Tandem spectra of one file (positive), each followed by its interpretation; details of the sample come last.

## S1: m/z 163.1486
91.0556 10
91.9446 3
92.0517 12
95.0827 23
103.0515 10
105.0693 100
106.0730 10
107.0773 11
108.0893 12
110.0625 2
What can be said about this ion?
Best ion formula, uncertain: C12H19+. Elutes at 14.1 min.
Peak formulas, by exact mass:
  91.0556 C7H7+
  105.0693 C8H9+

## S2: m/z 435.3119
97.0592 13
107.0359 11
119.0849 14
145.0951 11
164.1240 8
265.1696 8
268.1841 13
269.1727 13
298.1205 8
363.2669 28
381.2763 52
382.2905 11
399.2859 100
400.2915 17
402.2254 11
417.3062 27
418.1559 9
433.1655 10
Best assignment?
Best ion formula, uncertain: C26H43O5+. Elutes at 13.8 min.
Peak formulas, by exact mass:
  119.0849 C9H11+
  269.1727 C15H25O4+
  363.2669 C26H35O+
  381.2763 C26H37O2+
  399.2859 C26H39O3+

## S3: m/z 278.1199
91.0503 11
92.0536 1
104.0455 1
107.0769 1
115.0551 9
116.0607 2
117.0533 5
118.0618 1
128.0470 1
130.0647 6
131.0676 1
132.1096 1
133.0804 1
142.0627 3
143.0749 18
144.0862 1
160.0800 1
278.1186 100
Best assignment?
Best ion formula, uncertain: C18H16NO2+. Elutes at 14.6 min.

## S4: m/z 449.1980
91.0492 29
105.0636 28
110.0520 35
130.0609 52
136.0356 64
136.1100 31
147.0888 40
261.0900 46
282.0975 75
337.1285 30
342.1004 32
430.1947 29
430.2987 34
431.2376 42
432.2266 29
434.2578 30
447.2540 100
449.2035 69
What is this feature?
Fragments with one fitting formula: 105.0636 C3H9N2O2+. No confident formula. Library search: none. Elutes at 13.9 min.

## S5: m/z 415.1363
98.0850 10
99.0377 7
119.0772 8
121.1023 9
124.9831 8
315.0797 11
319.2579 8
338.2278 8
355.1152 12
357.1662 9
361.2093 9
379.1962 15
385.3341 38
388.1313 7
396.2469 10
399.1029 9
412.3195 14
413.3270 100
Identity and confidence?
Mass differences fit C2H4O2 to 355.1152. Fragments with one fitting formula: 121.1023 C9H13+. No confident formula. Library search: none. Elutes at 13.3 min.

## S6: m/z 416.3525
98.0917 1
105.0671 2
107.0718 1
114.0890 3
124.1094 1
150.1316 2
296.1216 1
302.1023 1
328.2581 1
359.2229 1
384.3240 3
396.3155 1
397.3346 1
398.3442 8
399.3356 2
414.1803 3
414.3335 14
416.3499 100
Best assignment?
Best ion formula, uncertain: C27H46NO2+. Elutes at 14.9 min.

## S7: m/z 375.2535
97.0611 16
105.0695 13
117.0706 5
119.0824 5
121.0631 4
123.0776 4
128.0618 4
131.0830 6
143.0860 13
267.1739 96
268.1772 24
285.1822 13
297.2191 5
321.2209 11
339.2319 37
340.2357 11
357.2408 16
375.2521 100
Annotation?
Best ion formula, uncertain: C23H35O4+. Elutes at 14.0 min.

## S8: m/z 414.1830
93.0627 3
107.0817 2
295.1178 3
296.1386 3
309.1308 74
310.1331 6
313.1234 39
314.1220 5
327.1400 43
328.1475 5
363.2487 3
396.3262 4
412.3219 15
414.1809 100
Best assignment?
Candidate ion formulas, none certain: C25H24N3O3+ 0.12; C22H28N3O3S+ 0.12. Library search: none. Elutes at 14.7 min.

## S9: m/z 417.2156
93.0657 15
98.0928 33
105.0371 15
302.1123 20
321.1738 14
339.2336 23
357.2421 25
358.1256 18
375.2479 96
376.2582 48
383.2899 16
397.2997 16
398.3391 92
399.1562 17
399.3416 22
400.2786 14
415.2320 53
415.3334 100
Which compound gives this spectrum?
No confident formula. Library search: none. Elutes at 14.0 min.

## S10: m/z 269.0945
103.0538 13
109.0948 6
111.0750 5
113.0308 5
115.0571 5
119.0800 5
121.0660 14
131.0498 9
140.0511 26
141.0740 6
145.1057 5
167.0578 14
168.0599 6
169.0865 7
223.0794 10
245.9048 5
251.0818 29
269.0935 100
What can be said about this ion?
Ion formula C15H13N2O3+; adduct and structure open. A better scan would help confirm this. Elutes at 14.2 min.

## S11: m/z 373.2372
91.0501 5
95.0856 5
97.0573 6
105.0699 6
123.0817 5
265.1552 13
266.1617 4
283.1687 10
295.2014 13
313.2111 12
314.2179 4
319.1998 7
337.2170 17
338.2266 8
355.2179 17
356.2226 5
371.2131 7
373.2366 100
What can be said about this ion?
Best ion formula, uncertain: C23H33O4+. Elutes at 13.5 min.

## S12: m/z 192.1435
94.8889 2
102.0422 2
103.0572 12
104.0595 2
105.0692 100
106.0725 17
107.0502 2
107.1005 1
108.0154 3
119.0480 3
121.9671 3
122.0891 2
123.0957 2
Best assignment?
Candidate ion formulas, none certain: C9H22NOS+ 0.17. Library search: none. Elutes at 13.6 min.

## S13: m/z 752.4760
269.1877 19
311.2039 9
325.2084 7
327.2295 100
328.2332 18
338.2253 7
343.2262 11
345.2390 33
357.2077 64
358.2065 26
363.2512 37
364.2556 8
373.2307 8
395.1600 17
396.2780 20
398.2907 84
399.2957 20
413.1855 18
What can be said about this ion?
Candidate ion formulas, none certain: C37H71NO12P+ 0.10. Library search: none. Elutes at 14.5 min.

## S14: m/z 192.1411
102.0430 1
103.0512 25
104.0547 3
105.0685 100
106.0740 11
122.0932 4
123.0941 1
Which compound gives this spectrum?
Candidate ion formulas, none certain: C9H22NOS+ 0.19. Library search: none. Elutes at 13.6 min.

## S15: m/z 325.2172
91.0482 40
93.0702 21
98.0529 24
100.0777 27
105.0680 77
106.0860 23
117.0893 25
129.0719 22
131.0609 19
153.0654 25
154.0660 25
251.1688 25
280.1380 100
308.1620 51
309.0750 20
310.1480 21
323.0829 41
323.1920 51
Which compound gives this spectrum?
Fragments with one fitting formula: 106.0860 C4H12NO2+, 93.0702 C7H9+. No confident formula. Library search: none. Elutes at 14.1 min.

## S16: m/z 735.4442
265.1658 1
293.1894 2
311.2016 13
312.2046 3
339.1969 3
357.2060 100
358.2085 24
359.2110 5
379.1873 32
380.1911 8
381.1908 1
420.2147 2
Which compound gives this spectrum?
No confident formula. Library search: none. Elutes at 14.5 min.

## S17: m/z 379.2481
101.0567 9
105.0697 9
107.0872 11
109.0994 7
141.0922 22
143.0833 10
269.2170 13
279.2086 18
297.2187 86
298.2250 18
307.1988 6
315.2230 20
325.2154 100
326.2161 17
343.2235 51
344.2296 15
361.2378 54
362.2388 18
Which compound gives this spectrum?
C22H35O5+; most likely C22H34O5 as [M+H]+. No structure assigned. Elutes at 13.5 min.
Possible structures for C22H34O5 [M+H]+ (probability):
  11% CC(C(=O)O)C1CCC2C3C(O)CC4CC(O)CCC4(C)C3CC(=O)C12C
  6% CC(C(=O)O)C1CCC2C3C(=O)CC4CC(O)CCC4(C)C3C(O)CC12C
  83% other
Peak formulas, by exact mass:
  105.0697 C8H9+
  109.0994 C8H13+
  141.0922 C8H13O2+
  143.0833 C11H11+
  279.2086 C21H27+
  297.2187 C21H29O+
  325.2154 C22H29O2+
  343.2235 C22H31O3+
  361.2378 C22H33O4+

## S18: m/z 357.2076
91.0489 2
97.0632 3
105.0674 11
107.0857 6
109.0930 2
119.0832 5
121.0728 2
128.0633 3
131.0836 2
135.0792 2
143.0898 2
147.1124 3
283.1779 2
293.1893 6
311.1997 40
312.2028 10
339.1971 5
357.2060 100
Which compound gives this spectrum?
Best ion formula, uncertain: C22H29O4+. Elutes at 14.4 min.
Peak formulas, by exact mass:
  97.0632 C6H9O+
  107.0857 C8H11+
  119.0832 C9H11+
  131.0836 C10H11+
  135.0792 C9H11O+
  293.1893 C21H25O+
  311.1997 C21H27O2+
  339.1971 C22H27O3+
  357.2060 precursor

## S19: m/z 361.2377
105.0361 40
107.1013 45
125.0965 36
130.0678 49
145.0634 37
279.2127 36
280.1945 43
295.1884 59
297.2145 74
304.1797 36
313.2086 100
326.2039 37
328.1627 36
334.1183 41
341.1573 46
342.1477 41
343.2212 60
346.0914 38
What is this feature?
Best ion formula, uncertain: C22H33O4+. Some main peaks are unassigned, so the spectrum may be mixed. Elutes at 13.5 min.

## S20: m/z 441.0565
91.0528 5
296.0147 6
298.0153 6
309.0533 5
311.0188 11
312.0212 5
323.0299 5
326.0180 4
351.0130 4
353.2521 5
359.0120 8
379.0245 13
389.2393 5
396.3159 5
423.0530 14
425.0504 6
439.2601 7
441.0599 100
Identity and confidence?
Best ion formula, uncertain: C18H13ClF3N4O4+. Elutes at 13.7 min.
Peak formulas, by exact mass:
  91.0528 C7H7+
  351.0130 C16H7ClF3N2O2+
  379.0245 C17H10ClF2N2O4+
  441.0599 precursor

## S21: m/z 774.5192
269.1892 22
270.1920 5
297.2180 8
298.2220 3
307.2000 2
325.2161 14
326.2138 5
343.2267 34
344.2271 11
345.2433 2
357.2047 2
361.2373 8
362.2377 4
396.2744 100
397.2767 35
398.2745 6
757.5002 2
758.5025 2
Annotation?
C44H72NO10+; most likely C22H34O5 as [2M+NH4]+. No structure assigned. This ion alone may not settle the call. Elutes at 14.5 min.
Peak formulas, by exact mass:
  269.1892 C19H25O+
  297.2180 C21H29O+
  325.2161 C22H29O2+
  343.2267 C22H31O3+
  361.2373 C22H33O4+
  396.2744 C22H38NO5+
  398.2745 C18H40NO8+

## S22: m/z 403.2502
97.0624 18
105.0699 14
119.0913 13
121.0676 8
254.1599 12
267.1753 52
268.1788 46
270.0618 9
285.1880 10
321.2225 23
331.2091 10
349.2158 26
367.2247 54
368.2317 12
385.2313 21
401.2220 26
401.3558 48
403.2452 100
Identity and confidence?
Mass differences fit 2 H2O to 367.2247, 3 H2O to 349.2158. No confident formula. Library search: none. Elutes at 14.2 min.

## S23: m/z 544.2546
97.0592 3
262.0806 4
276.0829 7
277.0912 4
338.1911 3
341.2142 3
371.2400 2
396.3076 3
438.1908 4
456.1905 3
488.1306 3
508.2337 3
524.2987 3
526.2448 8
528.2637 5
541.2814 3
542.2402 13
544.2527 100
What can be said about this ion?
Mass differences fit H2O to 526.2448, 2 H2O to 508.2337. Candidate ion formulas, none certain: C26H42NO9S+ 0.10. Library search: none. Elutes at 13.6 min.

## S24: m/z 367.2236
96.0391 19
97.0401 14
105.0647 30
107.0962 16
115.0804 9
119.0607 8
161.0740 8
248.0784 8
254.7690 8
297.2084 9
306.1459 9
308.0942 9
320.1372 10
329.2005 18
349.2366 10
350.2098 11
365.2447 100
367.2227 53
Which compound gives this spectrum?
Fragments with one fitting formula: 97.0401 C4H5N2O+. No confident formula. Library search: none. Elutes at 13.7 min.

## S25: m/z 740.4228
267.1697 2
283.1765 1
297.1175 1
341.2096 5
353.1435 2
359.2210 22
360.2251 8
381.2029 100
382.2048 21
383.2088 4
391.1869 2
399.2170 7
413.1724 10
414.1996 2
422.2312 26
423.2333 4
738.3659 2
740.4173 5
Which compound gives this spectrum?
Best ion formula, uncertain: C38H62NO13+. Elutes at 14.8 min.
Peak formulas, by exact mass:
  341.2096 C22H29O3+
  359.2210 C22H31O4+
  381.2029 C24H29O4+
  740.4173 precursor

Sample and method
Organism: Bacteria (unidentified marine isolate)
Instrument: micrOTOF-Q II
Extract: ethyl acetate
Medium: A1 liquid medium
Method: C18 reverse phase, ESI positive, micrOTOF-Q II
Insecticidal activity class: C
Material: bacterial culture extract
Study: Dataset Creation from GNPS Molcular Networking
